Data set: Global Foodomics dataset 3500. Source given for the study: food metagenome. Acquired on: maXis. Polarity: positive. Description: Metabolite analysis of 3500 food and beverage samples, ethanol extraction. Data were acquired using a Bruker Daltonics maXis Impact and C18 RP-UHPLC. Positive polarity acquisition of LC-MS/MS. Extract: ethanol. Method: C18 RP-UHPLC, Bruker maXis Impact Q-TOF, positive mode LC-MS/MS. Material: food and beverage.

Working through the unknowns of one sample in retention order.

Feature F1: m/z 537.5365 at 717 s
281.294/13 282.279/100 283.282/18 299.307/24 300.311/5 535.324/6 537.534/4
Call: Tentatively N-[2-(hexadecanoylamino)ethyl]hexadecanamide, CCCCCCCCCCCCCCCC(=O)NCCNC(=O)CCCCCCCCCCCCCCC or a related isomer (C34H68N2O2, [M+H]+). Class: Fatty Acyls.
Ranked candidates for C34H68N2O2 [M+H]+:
- N-[2-(hexadecanoylamino)ethyl]hexadecanamide, CCCCCCCCCCCCCCCC(=O)NCCNC(=O)CCCCCCCCCCCCCCC (68%)
- other (32%)
Assigned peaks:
- 281.294 = C18H37N2+
- 282.279 = C18H36NO+
- 299.307 = C18H39N2O+
- 537.534 = C34H69N2O2+ (precursor)

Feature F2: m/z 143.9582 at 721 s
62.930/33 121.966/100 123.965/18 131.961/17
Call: Reads as inorganic or metal-containing ion.

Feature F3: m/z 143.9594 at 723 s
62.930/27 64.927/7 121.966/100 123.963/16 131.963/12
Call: Reads as inorganic or metal-containing ion.

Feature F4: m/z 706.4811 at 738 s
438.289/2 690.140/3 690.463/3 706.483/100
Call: Tentative composition C40H69NO7P+. A better scan would help confirm this.
Assigned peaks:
- 438.289 = C25H43O4P+•
- 690.463 = C40H67O7P+•
- 706.483 = C40H69NO7P+ (precursor)

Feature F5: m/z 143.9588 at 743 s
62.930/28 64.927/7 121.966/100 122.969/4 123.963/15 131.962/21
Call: Reads as inorganic or metal-containing ion.

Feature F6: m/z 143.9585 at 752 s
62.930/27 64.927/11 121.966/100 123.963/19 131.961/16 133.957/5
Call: Reads as inorganic or metal-containing ion.

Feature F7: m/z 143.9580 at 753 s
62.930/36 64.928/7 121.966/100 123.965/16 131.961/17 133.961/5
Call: Reads as inorganic or metal-containing ion.

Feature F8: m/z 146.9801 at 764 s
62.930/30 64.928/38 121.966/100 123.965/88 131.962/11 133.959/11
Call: Reads as inorganic or metal-containing ion.

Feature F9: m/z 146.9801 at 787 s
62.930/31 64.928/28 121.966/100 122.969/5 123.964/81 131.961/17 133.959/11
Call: Reads as inorganic or metal-containing ion.

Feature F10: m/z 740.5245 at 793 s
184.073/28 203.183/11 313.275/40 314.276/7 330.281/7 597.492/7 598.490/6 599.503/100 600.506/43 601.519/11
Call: Ion formula C41H75NO8P+; adduct and structure open. Class: Glycerophospholipids. A better scan would help confirm this.
Assigned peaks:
- 313.275 = C22H35N+•
- 599.503 = C39H67O4+
- 601.519 = C39H69O4+
